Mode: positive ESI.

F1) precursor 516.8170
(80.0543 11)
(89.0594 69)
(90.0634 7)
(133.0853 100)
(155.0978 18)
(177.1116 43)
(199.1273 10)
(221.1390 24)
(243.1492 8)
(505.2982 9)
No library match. No formula scored well. By mass alone: 89.0594 C4H9O2+. tR 3.5 min.

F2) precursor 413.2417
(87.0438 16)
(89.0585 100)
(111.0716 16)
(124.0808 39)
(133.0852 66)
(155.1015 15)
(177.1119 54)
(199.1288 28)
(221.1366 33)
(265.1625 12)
Likely magnesium adduct ion: MgC15H39N3O6S+. tR 3.3 min.

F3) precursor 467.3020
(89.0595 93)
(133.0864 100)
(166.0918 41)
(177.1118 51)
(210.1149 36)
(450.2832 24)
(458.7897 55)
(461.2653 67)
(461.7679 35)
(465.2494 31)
Best ion formula, uncertain: C26H43O7+. A better scan would help confirm this. Some main peaks are unassigned, so the spectrum may be mixed. tR 3.4 min.

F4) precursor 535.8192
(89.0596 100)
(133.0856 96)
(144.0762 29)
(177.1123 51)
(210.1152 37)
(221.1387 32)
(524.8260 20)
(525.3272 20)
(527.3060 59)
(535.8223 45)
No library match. No formula scored well. By mass alone: 89.0596 C4H9O2+. tR 3.5 min.

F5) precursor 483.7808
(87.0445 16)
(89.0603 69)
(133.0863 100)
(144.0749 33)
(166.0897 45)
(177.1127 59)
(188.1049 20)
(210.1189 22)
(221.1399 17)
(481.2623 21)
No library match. No formula scored well. By mass alone: 89.0603 C4H9O2+, 87.0445 C4H7O2+. tR 3.4 min.

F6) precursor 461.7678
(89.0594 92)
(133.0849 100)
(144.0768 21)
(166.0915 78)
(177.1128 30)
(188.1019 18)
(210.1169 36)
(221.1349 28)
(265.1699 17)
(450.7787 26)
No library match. No formula scored well. By mass alone: 89.0594 C4H9O2+. tR 3.4 min.

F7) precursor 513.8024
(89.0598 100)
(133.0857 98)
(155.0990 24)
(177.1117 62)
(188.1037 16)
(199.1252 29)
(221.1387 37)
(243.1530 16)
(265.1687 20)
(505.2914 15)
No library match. No formula scored well. By mass alone: 89.0598 C4H9O2+. tR 3.5 min.

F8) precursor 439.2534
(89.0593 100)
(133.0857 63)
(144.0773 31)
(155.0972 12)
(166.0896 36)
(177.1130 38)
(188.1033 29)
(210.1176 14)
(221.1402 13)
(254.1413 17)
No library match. No formula scored well. By mass alone: 89.0593 C4H9O2+. tR 3.3 min.

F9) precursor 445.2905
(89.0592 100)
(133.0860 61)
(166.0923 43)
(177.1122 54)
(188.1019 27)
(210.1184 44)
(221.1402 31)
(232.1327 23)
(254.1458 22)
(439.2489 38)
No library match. No formula scored well. By mass alone: 89.0592 C4H9O2+. tR 3.3 min.

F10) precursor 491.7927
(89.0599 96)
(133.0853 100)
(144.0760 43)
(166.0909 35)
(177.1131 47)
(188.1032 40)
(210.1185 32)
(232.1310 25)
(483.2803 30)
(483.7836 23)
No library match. No formula scored well. By mass alone: 144.0760 C5H10N3O2+, 89.0599 C4H9O2+. tR 3.4 min.

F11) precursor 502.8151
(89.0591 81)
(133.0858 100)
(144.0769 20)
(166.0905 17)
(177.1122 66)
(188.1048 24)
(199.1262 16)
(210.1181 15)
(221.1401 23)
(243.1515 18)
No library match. No formula scored well. By mass alone: 89.0591 C4H9O2+. tR 3.5 min.

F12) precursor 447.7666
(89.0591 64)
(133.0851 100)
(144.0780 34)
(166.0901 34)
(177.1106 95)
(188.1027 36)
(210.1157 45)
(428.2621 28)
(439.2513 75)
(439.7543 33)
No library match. No formula scored well. By mass alone: 89.0591 C4H9O2+. tR 3.3 min.

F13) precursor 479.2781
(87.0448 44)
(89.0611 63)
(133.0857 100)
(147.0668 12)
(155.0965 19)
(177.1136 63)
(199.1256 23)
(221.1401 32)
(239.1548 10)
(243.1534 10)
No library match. No formula scored well. By mass alone: 87.0448 C4H7O2+. tR 3.4 min.

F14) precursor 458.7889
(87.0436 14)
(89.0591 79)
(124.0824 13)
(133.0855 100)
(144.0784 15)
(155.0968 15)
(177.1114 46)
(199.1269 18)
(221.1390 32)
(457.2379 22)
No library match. No formula scored well. By mass alone: 89.0591 C4H9O2+, 87.0436 C4H7O2+. tR 3.4 min.

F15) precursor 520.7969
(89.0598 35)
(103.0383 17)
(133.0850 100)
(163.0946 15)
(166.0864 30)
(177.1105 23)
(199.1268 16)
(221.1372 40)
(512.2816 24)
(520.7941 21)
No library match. No formula scored well. By mass alone: 103.0383 C4H7O3+, 89.0598 C4H9O2+. tR 3.5 min.

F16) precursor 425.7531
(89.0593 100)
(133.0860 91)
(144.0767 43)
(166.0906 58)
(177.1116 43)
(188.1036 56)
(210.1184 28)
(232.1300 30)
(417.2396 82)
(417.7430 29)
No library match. No formula scored well. By mass alone: 89.0593 C4H9O2+. tR 3.3 min.

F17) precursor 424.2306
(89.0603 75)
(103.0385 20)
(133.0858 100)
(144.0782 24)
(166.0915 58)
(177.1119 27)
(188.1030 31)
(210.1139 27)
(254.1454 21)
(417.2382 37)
Likely magnesium adduct ion: MgC16H37N4O5Cl+. tR 3.3 min.

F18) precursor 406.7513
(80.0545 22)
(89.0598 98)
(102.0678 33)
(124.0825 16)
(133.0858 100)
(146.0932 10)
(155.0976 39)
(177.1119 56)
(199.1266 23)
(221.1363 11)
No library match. No formula scored well. By mass alone: 89.0598 C4H9O2+. tR 3.3 min.

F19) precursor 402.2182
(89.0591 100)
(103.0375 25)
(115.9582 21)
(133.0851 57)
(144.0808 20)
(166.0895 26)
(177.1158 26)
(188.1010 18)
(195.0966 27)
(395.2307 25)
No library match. No formula scored well. By mass alone: 144.0808 C10H10N+, 89.0591 C4H9O2+. tR 3.3 min.

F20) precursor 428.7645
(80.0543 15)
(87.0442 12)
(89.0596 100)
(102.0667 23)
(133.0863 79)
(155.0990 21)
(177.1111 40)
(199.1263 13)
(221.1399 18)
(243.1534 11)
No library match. No formula scored well. By mass alone: 89.0596 C4H9O2+, 87.0442 C4H7O2+. tR 3.3 min.

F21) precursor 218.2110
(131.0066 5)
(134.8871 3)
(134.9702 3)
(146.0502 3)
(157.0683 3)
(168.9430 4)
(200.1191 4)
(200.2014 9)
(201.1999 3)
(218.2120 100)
Best ion formula, uncertain: C12H28NO2+. tR 3.4 min.

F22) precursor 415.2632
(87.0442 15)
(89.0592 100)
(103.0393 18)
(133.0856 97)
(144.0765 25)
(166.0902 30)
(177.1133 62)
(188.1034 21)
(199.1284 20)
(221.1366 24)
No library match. No formula scored well. By mass alone: 103.0393 C4H7O3+, 89.0592 C4H9O2+, 87.0442 C4H7O2+. tR 3.3 min.

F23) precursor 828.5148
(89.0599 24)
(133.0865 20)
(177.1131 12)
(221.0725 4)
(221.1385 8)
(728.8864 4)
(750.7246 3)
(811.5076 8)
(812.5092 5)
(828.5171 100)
Likely OCCOCCOCCOCCOCCOCCOCCOCCOCCOCCOCCOCCOCCOCCOCCOCCOCCOCCO (C36H74O19, [M+NH4]+). tR 3.3 min.

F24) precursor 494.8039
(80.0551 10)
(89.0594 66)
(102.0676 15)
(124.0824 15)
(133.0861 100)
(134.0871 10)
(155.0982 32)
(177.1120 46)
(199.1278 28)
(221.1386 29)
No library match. No formula scored well. By mass alone: 89.0594 C4H9O2+. tR 3.5 min.

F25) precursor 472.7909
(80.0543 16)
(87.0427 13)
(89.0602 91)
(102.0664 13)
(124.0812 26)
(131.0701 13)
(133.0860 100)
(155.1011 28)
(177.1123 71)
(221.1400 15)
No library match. No formula scored well. By mass alone: 89.0602 C4H9O2+. tR 3.4 min.

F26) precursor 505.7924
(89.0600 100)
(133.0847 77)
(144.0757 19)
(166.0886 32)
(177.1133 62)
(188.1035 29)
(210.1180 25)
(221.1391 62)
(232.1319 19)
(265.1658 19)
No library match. No formula scored well. By mass alone: 144.0757 C5H10N3O2+, 89.0600 C4H9O2+. tR 3.5 min.

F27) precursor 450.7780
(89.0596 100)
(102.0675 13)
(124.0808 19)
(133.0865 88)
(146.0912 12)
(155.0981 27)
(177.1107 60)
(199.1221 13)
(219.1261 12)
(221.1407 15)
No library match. No formula scored well. By mass alone: 146.0912 C5H12N3O2+, 89.0596 C4H9O2+. tR 3.4 min.

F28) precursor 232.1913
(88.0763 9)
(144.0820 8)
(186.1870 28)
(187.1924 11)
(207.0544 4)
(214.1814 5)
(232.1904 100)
Ion formula C12H26NO3+; adduct and structure open. A better scan would help confirm this. tR 3.3 min.

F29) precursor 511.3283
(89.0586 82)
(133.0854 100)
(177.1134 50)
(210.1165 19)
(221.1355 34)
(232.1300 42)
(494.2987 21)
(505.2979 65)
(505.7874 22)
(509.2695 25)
Best ion formula, uncertain: C28H47O8+. A better scan would help confirm this. tR 3.5 min.

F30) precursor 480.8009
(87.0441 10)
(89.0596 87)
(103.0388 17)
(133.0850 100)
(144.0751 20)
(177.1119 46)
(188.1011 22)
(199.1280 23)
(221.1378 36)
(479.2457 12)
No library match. No formula scored well. By mass alone: 103.0388 C4H7O3+, 89.0596 C4H9O2+, 87.0441 C4H7O2+. tR 3.4 min.

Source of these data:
Species: Homo sapiens
MS platform: maXis
Preparation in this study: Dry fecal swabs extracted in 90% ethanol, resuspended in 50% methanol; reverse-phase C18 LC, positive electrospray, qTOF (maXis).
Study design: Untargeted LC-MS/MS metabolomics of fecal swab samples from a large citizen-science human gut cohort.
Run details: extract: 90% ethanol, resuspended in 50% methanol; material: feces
Data set: AmericanGut3K dataset
Tags: Fecal
Repository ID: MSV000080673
